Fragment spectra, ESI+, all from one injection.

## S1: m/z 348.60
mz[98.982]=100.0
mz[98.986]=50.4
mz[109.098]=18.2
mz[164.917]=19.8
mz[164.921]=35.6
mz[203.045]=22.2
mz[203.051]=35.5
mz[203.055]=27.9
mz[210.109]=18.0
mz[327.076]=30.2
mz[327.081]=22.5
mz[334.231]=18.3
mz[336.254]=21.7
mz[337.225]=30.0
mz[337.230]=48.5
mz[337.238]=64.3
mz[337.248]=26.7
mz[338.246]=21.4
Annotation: No confident formula. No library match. Elutes at 12.6 min.

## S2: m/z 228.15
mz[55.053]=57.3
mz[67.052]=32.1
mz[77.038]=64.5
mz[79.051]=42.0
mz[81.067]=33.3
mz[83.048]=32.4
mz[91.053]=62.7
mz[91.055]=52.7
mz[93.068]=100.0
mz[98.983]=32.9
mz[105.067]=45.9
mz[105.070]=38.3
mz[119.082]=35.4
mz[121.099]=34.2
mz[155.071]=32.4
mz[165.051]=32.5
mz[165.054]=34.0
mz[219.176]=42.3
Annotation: Small ions: 105.070 C8H9+, 77.038 C6H5+. No confident formula. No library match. Elutes at 12.9 min.

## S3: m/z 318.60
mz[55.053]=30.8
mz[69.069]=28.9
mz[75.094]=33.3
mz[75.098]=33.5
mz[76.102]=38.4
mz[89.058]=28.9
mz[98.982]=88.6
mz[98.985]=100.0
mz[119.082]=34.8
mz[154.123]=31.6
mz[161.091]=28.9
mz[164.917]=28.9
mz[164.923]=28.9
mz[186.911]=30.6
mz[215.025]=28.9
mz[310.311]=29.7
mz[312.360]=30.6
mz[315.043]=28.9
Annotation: No confident formula. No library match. Elutes at 12.9 min.

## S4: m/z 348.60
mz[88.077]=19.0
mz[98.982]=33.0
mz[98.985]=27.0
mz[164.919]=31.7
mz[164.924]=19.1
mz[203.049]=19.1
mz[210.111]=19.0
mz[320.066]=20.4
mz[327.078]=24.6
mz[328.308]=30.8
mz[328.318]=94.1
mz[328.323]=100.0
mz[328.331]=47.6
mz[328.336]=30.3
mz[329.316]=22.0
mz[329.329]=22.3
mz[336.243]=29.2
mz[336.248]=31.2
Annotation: No confident formula. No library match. Elutes at 13.0 min.

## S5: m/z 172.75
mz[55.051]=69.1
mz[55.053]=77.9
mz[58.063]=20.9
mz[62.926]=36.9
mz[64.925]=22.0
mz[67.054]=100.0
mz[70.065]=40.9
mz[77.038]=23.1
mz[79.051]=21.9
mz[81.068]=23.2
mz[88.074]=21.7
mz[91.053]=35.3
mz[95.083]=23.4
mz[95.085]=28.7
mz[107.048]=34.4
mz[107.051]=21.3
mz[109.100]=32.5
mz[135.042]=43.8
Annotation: No confident formula. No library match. Elutes at 13.1 min.

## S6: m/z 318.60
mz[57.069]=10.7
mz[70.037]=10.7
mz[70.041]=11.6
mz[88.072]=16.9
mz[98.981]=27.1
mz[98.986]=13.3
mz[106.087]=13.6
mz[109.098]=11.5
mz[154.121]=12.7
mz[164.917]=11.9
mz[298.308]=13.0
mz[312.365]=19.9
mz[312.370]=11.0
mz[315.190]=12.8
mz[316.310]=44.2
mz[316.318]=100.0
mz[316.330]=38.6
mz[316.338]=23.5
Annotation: Small ions: 57.069 C4H9+. No confident formula. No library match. Elutes at 13.5 min.

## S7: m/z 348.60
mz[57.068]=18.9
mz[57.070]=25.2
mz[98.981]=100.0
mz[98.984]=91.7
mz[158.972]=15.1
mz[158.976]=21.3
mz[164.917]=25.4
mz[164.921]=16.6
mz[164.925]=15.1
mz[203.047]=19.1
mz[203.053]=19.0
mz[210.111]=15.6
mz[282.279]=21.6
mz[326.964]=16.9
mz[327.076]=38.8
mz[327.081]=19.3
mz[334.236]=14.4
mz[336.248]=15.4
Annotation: No confident formula. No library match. Elutes at 13.9 min.

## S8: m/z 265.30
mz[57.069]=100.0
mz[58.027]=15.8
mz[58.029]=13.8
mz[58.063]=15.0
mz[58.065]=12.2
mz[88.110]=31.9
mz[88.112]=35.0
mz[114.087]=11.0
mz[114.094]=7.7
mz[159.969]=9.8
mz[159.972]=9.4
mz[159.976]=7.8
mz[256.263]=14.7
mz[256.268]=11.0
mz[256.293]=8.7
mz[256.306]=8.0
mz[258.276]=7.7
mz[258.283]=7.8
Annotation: Small ions: 58.065 C3H8N+, 58.029 C2H4NO+. No confident formula. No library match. Elutes at 14.0 min.

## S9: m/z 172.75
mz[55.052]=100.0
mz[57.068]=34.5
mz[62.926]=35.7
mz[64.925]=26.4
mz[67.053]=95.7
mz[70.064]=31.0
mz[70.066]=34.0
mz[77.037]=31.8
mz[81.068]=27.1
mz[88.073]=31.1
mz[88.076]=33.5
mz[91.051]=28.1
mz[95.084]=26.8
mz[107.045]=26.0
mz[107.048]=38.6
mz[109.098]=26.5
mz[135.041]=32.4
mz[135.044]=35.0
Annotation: No confident formula. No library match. Elutes at 14.1 min.

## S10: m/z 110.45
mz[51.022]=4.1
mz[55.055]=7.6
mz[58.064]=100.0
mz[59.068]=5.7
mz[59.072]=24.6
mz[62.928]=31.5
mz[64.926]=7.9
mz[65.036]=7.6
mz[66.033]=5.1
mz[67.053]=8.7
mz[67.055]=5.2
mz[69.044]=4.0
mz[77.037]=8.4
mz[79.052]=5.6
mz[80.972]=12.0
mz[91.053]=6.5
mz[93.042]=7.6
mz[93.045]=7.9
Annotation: No confident formula. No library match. Elutes at 14.1 min.

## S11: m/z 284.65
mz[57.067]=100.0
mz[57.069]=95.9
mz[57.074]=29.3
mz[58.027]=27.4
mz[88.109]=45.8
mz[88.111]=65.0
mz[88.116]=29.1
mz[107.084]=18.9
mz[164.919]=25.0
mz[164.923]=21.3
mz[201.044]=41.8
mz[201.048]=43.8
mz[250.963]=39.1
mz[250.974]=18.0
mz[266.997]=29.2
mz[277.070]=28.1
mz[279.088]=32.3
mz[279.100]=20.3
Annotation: Small ions: 57.069 C4H9+. No confident formula. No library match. Elutes at 14.1 min.

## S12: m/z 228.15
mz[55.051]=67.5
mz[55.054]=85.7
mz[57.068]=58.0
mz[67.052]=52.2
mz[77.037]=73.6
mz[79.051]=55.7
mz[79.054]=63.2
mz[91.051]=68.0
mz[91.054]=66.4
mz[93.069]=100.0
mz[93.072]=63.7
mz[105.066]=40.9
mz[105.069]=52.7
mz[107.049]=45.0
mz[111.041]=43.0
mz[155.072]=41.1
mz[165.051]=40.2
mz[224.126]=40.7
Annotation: Small ions: 91.054 C7H7+. No confident formula. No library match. Elutes at 14.3 min.

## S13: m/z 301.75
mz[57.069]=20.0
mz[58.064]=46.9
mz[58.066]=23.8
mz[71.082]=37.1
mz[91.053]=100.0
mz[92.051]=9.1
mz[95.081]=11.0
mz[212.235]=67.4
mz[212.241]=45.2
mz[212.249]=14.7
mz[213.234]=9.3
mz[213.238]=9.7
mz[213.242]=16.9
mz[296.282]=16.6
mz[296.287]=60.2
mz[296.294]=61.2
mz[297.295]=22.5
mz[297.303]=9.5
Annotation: Small ions: 57.069 C4H9+. No confident formula. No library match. Elutes at 14.3 min.

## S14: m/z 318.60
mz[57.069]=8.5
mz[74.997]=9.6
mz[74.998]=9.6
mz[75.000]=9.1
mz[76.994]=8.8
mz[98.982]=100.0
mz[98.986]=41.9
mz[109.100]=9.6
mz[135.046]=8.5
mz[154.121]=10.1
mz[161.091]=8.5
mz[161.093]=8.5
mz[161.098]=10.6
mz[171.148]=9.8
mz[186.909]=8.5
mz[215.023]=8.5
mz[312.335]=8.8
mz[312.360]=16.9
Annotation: No confident formula. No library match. Elutes at 14.6 min.

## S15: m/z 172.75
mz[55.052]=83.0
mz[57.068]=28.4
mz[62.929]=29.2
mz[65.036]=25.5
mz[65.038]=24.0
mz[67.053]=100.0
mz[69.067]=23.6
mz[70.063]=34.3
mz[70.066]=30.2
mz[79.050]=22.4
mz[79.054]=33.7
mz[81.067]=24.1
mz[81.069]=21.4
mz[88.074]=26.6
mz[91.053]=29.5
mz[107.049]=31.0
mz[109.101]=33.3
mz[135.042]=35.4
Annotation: No confident formula. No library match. Elutes at 14.6 min.

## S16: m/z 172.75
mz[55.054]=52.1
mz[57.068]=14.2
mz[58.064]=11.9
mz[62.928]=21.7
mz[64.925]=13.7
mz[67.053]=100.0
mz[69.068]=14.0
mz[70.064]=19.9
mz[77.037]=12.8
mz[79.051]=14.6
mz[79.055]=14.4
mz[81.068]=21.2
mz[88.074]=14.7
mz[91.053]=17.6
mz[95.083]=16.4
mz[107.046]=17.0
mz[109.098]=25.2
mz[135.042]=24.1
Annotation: No confident formula. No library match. Elutes at 15.1 min.

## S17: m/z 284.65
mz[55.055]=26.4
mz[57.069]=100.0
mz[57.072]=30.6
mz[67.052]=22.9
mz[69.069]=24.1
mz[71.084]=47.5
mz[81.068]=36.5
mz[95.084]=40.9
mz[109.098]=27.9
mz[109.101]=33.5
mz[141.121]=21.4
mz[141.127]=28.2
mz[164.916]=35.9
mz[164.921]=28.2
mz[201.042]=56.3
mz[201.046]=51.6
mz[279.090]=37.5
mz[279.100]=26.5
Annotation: Small ions: 69.069 C5H9+, 57.069 C4H9+, 55.055 C4H7+. No confident formula. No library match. Elutes at 15.3 min.

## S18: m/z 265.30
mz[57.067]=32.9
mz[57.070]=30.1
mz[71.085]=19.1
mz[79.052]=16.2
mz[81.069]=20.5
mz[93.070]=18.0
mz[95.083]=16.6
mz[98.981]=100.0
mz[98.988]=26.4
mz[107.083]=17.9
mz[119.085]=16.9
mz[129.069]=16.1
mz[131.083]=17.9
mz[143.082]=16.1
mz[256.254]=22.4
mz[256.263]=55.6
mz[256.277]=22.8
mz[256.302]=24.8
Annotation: No confident formula. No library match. Elutes at 15.5 min.

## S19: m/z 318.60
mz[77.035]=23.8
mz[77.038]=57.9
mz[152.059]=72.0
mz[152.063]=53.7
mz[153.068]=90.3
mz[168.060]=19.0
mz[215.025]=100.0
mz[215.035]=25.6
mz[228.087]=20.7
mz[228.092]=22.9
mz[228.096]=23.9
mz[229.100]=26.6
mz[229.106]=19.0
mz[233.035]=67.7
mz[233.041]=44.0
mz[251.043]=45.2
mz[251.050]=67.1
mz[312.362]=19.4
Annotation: Small ions: 77.038 C6H5+. No confident formula. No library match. Elutes at 15.5 min.

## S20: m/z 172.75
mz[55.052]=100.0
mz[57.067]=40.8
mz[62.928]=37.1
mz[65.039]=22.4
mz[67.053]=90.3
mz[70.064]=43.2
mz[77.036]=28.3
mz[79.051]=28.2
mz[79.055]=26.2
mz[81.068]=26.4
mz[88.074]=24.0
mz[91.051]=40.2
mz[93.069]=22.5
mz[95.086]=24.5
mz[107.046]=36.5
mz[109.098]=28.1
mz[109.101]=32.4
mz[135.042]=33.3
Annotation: No confident formula. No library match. Elutes at 15.9 min.

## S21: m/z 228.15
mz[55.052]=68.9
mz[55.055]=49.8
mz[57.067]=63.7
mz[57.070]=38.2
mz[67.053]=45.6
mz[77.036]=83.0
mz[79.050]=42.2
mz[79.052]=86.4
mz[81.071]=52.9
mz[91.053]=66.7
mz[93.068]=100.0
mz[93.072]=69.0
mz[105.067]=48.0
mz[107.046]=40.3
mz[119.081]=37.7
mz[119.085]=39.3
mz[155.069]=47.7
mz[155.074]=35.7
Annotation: Small ions: 119.085 C9H11+, 55.055 C4H7+. No confident formula. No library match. Elutes at 15.9 min.

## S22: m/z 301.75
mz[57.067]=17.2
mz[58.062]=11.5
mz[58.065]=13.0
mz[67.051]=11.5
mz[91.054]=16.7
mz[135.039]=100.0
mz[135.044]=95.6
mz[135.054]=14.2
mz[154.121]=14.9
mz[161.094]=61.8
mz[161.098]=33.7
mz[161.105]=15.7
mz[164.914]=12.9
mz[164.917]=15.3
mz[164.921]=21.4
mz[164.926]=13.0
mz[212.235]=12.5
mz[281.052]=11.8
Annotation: Small ions: 91.054 C7H7+, 58.065 C3H8N+. No confident formula. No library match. Elutes at 16.3 min.

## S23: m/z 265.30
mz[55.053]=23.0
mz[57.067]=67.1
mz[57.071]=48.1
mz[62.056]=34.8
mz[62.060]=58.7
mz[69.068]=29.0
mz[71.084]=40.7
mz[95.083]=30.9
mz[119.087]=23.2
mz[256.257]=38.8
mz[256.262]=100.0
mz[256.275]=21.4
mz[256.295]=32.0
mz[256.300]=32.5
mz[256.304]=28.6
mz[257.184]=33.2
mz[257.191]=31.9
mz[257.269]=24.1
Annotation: Small ions: 62.060 C2H8NO+. No confident formula. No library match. Elutes at 16.4 min.

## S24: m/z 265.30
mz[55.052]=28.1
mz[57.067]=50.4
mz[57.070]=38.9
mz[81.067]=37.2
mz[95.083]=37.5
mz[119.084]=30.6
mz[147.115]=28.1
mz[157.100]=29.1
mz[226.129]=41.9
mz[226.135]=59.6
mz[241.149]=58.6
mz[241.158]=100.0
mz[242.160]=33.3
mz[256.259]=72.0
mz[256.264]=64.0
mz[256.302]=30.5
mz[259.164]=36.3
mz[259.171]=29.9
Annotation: Small ions: 57.070 C4H9+. No confident formula. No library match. Elutes at 17.0 min.

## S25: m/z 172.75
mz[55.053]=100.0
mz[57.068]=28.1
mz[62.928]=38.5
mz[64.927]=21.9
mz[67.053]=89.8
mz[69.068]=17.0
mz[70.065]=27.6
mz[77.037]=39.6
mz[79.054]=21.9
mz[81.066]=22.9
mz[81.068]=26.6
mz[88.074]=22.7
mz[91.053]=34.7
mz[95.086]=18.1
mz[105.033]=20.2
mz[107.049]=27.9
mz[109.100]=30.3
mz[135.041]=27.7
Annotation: No confident formula. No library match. Elutes at 17.1 min.

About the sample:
Species named by the depositors: Water
Study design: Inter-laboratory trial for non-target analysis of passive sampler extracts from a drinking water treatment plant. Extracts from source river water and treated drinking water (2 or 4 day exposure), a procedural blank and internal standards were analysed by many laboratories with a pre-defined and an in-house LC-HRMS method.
Material: drinking water passive sampler extract
Method: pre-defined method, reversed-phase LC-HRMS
